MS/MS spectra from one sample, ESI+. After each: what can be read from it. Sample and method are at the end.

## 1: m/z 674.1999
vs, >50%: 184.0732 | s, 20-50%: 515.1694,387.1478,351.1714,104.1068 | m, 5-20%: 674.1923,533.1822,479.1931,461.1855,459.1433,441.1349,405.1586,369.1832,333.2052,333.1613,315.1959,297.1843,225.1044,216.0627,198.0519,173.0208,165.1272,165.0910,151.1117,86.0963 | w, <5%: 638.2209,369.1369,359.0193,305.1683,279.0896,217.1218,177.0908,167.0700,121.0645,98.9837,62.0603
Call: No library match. No confident formula. Mass differences fit C2H8NO4P to 533.1822. Small ions: 165.1272 C11H17O+, 165.0910 C10H13O2+, 151.1117 C10H15O+, 104.1068 C5H14NO+, 86.0963 C5H12N+. Retention time: 13.1 min.

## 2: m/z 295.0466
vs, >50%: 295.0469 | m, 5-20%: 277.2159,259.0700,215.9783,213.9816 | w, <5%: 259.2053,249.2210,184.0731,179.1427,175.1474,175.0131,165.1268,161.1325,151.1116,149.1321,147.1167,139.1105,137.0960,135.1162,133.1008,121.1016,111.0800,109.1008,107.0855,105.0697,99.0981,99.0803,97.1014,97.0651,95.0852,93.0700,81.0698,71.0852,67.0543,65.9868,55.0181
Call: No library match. No confident formula. Mass differences fit HCl to 259.0700. Small ions: 137.0960 C9H13O+, 111.0800 C7H11O+, 109.1008 C8H13+, 107.0855 C8H11+, 105.0697 C8H9+, 99.0803 C6H11O+, 97.1014 C7H13+, 97.0651 C6H9O+, 95.0852 C7H11+, 93.0700 C7H9+, 81.0698 C6H9+, 71.0852 C5H11+, 67.0543 C5H7+, 55.0181 C3H3O+. Retention time: 13.2 min.

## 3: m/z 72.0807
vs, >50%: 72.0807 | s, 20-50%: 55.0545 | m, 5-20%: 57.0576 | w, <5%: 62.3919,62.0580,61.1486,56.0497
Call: Best ion formula, uncertain: C4H10N+. Estimated probability 0.87. Retention time: 13.2 min.
Annotated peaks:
- m/z 72.0807 C4H10N+ (precursor)
- m/z 56.0497 C3H6N+ (CH4 lost)
- m/z 55.0545 C4H7+ (NH3 lost)

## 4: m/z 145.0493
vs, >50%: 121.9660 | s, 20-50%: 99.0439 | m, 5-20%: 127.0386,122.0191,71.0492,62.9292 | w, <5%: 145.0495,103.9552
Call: Ion formula C6H9O4+; adduct and structure open. Much of the strong signal is not assigned to this ion. Retention time: 13.2 min.

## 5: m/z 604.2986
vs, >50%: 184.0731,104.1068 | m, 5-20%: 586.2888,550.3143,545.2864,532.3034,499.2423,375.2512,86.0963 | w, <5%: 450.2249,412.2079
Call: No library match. Tentative formulas, best first: C32H43N3NaO7+ (score 0.15, explains 79%). Mass differences fit H2O to 586.2888. Small ions: 104.1068 C5H14NO+, 86.0963 C5H12N+. Retention time: 13.2 min.

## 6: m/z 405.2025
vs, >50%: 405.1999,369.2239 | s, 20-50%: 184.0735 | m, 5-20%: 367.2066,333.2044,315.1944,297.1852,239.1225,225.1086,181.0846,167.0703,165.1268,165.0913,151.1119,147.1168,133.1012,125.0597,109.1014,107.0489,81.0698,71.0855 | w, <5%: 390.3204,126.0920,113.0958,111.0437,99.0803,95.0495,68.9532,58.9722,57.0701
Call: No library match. No confident formula. Small ions: 167.0703 C9H11O3+, 165.1268 C11H17O+, 165.0913 C10H13O2+, 151.1119 C10H15O+, 147.1168 C11H15+, 133.1012 C10H13+, 125.0597 C7H9O2+, 109.1014 C8H13+, 107.0489 C7H7O+, 81.0698 C6H9+, 71.0855 C5H11+. Retention time: 13.2 min.

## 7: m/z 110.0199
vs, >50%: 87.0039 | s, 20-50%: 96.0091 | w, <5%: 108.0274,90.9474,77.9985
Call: Likely magnesium adduct ion: MgC2H4N3O+. Estimated probability 0.92. Retention time: 13.2 min.

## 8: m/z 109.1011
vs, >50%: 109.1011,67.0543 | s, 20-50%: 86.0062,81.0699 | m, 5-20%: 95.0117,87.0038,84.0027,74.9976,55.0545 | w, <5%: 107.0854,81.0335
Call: Best ion formula, uncertain: C8H13+. Estimated probability 0.63. Retention time: 13.2 min.
Annotated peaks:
- m/z 109.1011 C8H13+ (precursor)
- m/z 81.0699 C6H9+ (C2H4 lost)
- m/z 67.0543 C5H7+ (C3H6 lost)
- m/z 55.0545 C4H7+ (C4H6 lost)

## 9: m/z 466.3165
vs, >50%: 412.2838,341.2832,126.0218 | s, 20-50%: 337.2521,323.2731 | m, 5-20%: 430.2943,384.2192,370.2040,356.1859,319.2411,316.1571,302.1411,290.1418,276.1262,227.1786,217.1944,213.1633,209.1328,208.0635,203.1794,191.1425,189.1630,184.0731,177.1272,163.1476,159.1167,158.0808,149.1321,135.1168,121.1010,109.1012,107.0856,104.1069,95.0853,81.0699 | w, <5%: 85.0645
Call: Best ion formula, uncertain: C26H44NO6+. Estimated probability 0.56. Retention time: 13.3 min.
Annotated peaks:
- m/z 430.2943 C26H40NO4+ (2 H2O lost)
- m/z 412.2838 C26H38NO3+ (3 H2O lost)
- m/z 341.2832 C24H37O+
- m/z 337.2521 C24H33O+
- m/z 323.2731 C24H35+
- m/z 319.2411 C24H31+
- m/z 227.1786 C17H23+
- m/z 217.1944 C16H25+
- m/z 213.1633 C16H21+
- m/z 209.1328 C16H17+
- m/z 203.1794 C15H23+
- m/z 191.1425 C13H19O+
- m/z 189.1630 C14H21+
- m/z 184.0731 C9H12O4+•
- m/z 177.1272 C12H17O+
- m/z 163.1476 C12H19+
- m/z 159.1167 C12H15+
- m/z 158.0808 C7H12NO3+
- m/z 149.1321 C11H17+
- m/z 135.1168 C10H15+
- m/z 121.1010 C9H13+
- m/z 109.1012 C8H13+
- m/z 107.0856 C8H11+
- m/z 104.1069 C5H14NO+
- m/z 95.0853 C7H11+
- m/z 85.0645 C5H9O+
- m/z 81.0699 C6H9+

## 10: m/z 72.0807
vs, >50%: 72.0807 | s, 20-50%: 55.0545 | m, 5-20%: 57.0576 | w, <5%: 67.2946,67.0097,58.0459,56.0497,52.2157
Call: Best ion formula, uncertain: C4H10N+. Estimated probability 0.87. Retention time: 13.3 min.
Annotated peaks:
- m/z 72.0807 C4H10N+ (precursor)
- m/z 56.0497 C3H6N+ (CH4 lost)
- m/z 55.0545 C4H7+ (NH3 lost)

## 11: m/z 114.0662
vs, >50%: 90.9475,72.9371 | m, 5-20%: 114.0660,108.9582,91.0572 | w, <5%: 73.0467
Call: Best ion formula, uncertain: C4H8N3O+. This spectrum alone may not be enough to confirm it. Much of the strong signal is not assigned to this ion. Retention time: 13.3 min.

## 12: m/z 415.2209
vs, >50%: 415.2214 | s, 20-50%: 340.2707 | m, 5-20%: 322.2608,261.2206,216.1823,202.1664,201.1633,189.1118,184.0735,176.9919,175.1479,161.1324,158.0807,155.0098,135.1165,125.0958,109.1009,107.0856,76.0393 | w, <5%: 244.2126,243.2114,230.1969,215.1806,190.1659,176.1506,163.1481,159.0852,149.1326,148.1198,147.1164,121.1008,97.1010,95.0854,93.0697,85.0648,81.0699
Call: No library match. No confident formula. Small ions: 163.1481 C12H19+, 161.1324 C12H17+, 158.0807 C7H12NO3+, 149.1326 C11H17+, 147.1164 C11H15+, 135.1165 C10H15+, 125.0958 C8H13O+, 121.1008 C9H13+, 109.1009 C8H13+, 107.0856 C8H11+, 97.1010 C7H13+, 95.0854 C7H11+, 93.0697 C7H9+, 85.0648 C5H9O+, 81.0699 C6H9+, 76.0393 C2H6NO2+. Retention time: 13.3 min.

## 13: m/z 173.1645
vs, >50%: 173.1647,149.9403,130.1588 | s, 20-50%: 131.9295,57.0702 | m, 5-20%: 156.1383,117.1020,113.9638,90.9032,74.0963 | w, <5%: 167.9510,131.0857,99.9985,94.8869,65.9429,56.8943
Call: Likely formula C9H20N2O ([M+H]+, ion C9H21N2O+). A better scan would help confirm this. Estimated probability 0.93. Retention time: 13.3 min.
Candidates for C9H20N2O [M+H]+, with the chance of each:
- 1,1-dibutylurea, CCCCN(CCCC)C(N)=O (18%)
- not listed (82%)
Annotated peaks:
- m/z 173.1647 C9H21N2O+ (precursor)
- m/z 156.1383 C9H18NO+ (NH3 lost)
- m/z 130.1588 C8H20N+ (HNCO lost)
- m/z 117.1020 C5H13N2O+ (C4H8 lost)
- m/z 74.0963 C4H12N+ (C5H9NO lost)
- m/z 57.0702 C4H9+

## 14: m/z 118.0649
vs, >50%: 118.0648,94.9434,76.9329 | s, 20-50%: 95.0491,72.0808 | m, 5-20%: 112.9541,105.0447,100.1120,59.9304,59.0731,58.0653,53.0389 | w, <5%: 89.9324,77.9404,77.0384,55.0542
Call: Ion formula C8H8N+; adduct and structure open. Retention time: 13.3 min.

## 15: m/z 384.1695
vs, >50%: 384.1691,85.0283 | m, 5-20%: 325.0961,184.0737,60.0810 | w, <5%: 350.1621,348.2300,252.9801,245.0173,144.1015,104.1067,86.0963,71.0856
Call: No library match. No confident formula. Small ions: 144.1015 C7H14NO2+, 85.0283 C4H5O2+, 71.0856 C5H11+, 60.0810 C3H10N+. Retention time: 13.3 min.

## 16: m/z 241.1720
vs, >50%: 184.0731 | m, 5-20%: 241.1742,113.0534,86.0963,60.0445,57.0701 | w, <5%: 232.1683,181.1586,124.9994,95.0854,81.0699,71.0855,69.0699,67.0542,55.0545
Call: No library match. No confident formula. Small ions: 86.0963 C5H12N+, 57.0701 C4H9+. Retention time: 13.3 min.

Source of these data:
Sample origin: Homo sapiens
Preparation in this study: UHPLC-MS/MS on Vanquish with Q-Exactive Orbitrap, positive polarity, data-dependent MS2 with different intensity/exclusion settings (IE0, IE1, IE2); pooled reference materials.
Material: plasma
Method: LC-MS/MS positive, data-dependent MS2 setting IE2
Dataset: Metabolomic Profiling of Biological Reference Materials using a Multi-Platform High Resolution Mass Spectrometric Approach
